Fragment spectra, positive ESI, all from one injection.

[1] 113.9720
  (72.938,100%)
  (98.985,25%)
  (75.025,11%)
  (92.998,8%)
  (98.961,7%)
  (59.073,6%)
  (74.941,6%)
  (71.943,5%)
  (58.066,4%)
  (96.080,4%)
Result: Reads as inorganic or metal-containing ion. Elutes at 0.2 min.

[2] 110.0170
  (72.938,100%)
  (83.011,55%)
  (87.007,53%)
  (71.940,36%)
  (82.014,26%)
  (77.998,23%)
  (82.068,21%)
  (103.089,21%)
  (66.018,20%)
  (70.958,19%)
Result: Reads as inorganic or metal-containing ion. This scan alone may not settle the call. Elutes at 0.4 min.

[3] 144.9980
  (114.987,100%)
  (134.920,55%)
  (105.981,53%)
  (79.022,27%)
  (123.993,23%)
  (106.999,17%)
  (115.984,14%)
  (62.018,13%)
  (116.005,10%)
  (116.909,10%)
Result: Reads as inorganic or metal-containing ion. Elutes at 0.7 min.

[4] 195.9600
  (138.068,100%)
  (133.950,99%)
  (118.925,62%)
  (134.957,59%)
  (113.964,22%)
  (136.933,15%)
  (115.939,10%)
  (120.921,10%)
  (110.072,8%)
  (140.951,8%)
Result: Reads as inorganic or metal-containing ion. Elutes at 1.0 min.

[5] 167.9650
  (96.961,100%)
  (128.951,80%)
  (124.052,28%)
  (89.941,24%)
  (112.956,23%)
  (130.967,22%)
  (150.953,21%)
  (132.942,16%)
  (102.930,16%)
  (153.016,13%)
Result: Reads as inorganic or metal-containing ion. Elutes at 1.0 min.

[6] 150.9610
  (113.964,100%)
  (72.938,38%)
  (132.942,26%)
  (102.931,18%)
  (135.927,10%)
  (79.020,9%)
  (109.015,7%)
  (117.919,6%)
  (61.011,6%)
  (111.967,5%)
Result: Reads as inorganic or metal-containing ion. Elutes at 1.2 min.

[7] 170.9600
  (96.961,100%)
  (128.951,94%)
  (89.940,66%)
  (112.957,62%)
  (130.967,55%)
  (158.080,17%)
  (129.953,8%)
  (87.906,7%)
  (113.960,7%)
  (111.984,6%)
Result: Reads as inorganic or metal-containing ion. Elutes at 1.3 min.

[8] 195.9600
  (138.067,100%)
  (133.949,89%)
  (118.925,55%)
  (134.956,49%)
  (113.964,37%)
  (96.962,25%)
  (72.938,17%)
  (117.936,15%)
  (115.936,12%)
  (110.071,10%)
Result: Reads as inorganic or metal-containing ion. Elutes at 1.5 min.

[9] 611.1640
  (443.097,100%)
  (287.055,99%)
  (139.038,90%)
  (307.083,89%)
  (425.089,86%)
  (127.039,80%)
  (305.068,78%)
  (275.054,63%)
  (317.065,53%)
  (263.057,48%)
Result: Ion formula probably C27H31O16+. This scan alone may not settle the call. Elutes at 1.7 min.
Peak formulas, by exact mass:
  443.097 C22H19O10+ (C5H12O6 lost)
  425.089 C15H21O14+ (C12H10O2 lost)
  317.065 C16H13O7+
  307.083 C15H15O7+
  305.068 C15H13O7+
  287.055 C15H11O6+
  275.054 C14H11O6+
  263.057 C13H11O6+
  139.038 C7H7O3+
  127.039 C6H7O3+

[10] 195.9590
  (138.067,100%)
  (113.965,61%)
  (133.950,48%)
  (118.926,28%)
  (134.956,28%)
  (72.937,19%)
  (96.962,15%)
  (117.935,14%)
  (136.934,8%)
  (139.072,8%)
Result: Reads as inorganic or metal-containing ion. Elutes at 1.8 min.

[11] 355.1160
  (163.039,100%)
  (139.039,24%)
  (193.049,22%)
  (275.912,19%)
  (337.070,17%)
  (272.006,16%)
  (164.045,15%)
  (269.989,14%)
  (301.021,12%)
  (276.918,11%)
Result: Likely formula C20H18O6 ([M+H]+, ion C20H19O6+). This scan alone may not settle the call. Elutes at 2.0 min.
Peak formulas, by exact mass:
  193.049 C10H9O4+ (C10H10O2 lost)
  163.039 C9H7O3+ (C11H12O3 lost)
  139.039 C7H7O3+

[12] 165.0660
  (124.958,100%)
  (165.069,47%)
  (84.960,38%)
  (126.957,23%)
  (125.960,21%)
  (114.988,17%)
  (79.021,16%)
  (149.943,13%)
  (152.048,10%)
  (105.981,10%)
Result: Reads as inorganic or metal-containing ion. Elutes at 2.9 min.

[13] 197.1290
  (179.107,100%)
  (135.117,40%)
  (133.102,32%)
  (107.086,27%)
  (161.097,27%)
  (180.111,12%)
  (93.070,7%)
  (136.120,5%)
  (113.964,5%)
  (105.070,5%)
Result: Ion formula probably C10H17N2O2+. Elutes at 3.3 min.

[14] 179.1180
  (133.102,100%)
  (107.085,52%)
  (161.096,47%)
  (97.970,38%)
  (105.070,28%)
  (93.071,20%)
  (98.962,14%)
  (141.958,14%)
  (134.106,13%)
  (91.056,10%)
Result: Ion formula C10H15N2O+; adduct and structure open. Elutes at 3.3 min.

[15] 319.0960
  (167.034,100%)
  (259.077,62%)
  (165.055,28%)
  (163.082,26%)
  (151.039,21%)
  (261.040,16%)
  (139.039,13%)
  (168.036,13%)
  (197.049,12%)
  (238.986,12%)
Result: Ion formula probably C20H15O4+. This scan alone may not settle the call. Elutes at 3.6 min.
Peak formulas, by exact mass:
  259.077 C18H11O2+ (C2H4O2 lost)
  167.034 C8H7O4+ (C12H8 lost)
  165.055 C9H9O3+ (C11H6O lost)
  151.039 C8H7O3+ (C12H8O lost)
  139.039 C7H7O3+ (C13H8O lost)

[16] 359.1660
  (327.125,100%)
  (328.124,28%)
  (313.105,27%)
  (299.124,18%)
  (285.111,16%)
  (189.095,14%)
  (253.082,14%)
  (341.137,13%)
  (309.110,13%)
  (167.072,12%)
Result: Reads as metal adduct ion. Elutes at 4.0 min.

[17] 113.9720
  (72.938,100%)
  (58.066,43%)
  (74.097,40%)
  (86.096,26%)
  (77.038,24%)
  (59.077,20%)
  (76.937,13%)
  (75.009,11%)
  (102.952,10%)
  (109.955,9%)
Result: Reads as inorganic or metal-containing ion. This scan alone may not settle the call. Elutes at 4.1 min.

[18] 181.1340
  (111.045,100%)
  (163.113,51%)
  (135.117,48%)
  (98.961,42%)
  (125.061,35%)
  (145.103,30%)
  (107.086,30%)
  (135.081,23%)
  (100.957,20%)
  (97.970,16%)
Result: Ion formula probably C10H17N2O+. Another ion of the same compound would help confirm this. Some main peaks are unassigned, so the spectrum may be mixed. Elutes at 5.3 min.

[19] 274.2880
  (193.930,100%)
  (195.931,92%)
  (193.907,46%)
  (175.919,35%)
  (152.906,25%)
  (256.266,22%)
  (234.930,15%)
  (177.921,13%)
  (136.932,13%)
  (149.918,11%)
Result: Reads as inorganic or metal-containing ion. Elutes at 5.4 min.

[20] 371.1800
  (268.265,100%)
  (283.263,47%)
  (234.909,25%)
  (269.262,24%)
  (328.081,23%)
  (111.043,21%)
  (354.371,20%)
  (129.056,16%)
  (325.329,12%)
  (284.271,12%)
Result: Reads as siloxane background ion. This scan alone may not settle the call. Elutes at 8.5 min.

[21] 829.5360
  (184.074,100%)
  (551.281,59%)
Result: Reads as siloxane background ion. This scan alone may not settle the call. Elutes at 9.7 min.

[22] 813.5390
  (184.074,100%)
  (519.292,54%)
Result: Reads as siloxane background ion. This scan alone may not settle the call. Elutes at 10.1 min.

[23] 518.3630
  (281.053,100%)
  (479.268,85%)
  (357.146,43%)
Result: Reads as siloxane background ion. This scan alone may not settle the call. Elutes at 10.5 min.

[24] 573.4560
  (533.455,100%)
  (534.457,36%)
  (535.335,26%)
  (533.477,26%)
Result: Reads as siloxane background ion. This scan alone may not settle the call. Elutes at 10.7 min.

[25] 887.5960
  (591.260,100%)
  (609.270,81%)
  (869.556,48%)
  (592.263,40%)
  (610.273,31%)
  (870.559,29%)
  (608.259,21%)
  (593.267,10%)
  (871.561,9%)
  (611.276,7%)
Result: Reads as siloxane background ion. This scan alone may not settle the call. Elutes at 10.8 min.

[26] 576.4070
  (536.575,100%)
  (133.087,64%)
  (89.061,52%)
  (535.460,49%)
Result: Reads as siloxane background ion. This scan alone may not settle the call. Elutes at 11.4 min.

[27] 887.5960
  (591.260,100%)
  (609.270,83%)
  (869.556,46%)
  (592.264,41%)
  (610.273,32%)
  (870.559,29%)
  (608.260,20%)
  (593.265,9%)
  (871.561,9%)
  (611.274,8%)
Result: Reads as siloxane background ion. This scan alone may not settle the call. Elutes at 11.6 min.

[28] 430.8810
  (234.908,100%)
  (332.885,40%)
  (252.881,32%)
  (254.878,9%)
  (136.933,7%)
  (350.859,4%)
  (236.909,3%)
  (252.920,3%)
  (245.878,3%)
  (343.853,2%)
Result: Reads as inorganic or metal-containing ion. Elutes at 11.6 min.

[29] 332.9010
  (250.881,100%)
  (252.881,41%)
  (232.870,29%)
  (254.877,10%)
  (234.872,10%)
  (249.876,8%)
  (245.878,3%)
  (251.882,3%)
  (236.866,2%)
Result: Reads as inorganic or metal-containing ion. Elutes at 11.7 min.

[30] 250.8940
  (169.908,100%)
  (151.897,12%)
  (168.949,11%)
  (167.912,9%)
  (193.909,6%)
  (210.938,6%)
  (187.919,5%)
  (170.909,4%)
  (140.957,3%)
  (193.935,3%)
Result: Reads as inorganic or metal-containing ion. Elutes at 11.7 min.

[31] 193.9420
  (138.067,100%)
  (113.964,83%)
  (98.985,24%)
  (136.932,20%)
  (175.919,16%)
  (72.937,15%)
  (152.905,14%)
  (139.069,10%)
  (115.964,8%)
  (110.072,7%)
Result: Reads as inorganic or metal-containing ion. Elutes at 11.8 min.

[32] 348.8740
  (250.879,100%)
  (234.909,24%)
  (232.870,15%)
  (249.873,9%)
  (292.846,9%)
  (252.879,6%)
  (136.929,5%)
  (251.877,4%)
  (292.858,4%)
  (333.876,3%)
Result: Reads as inorganic or metal-containing ion. Elutes at 11.9 min.

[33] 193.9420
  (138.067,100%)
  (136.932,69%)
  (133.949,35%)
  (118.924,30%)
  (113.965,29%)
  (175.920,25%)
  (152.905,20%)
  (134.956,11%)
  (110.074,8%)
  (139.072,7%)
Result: Reads as inorganic or metal-containing ion. Elutes at 12.2 min.

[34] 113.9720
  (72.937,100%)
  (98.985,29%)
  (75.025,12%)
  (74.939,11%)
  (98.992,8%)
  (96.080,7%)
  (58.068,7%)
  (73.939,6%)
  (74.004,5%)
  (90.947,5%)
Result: Reads as inorganic or metal-containing ion. Elutes at 12.2 min.

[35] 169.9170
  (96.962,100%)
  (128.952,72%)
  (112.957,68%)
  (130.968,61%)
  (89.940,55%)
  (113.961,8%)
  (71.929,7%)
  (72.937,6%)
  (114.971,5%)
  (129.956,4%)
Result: Reads as inorganic or metal-containing ion. Elutes at 12.5 min.

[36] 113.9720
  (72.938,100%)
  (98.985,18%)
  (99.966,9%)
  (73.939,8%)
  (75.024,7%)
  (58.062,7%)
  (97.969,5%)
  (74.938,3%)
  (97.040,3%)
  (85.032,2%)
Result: Reads as inorganic or metal-containing ion. Elutes at 12.6 min.

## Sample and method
Source: Camellia sinensis
Material: green tea
Title: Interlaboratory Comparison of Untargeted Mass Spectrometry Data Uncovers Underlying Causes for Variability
